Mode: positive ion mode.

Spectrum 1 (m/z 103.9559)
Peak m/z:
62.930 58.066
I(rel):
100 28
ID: Reads as inorganic or metal-containing ion. A better scan would help confirm this. RT = 8.6 min

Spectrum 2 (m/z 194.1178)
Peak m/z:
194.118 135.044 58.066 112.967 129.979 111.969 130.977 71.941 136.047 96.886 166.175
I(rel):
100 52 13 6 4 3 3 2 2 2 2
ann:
[C11H16NO2+ (precursor)] [C8H7O2+ (C3H9N lost)] [C3H8N+] - - - - - - - -
ID: Ion C11H16NO2+, likely [M+H]+ of C11H15NO2; structure open. A better scan would help confirm this. RT = 8.3 min.
Structure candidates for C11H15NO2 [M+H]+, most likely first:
1,3-Benzodioxolylbutanamine, CCC(N)Cc1ccc2c(c1)OCO2 0.22
3-[[ethyl(methyl)amino]methyl]benzoic acid, CCN(C)Cc1cccc(C(=O)O)c1 0.04
CNC(C)Cc1cccc(C(=O)O)c1 (in silico) 0.03
other 0.71

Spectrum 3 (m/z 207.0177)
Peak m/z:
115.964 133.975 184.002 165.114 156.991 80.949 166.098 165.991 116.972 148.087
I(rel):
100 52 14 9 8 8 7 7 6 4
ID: Not annotated. RT = 8.4 min

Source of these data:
Organism or sample type: Rattus norvegicus
Acquired on: Q Exactive
Sample: treatment: prebiotic diet (GOS and polydextrose); sleep: ad libitum; extract: methanol-water methanol-water (4:1); strain: Sprague Dawley; latitude and longitude as deposited: 42.06 N, 87.67 W; material: blood plasma; time: time point 4; method: C18 reverse phase, positive mode, Q Exactive
Study: ONR Primary - Stool and Plasma
Keywords: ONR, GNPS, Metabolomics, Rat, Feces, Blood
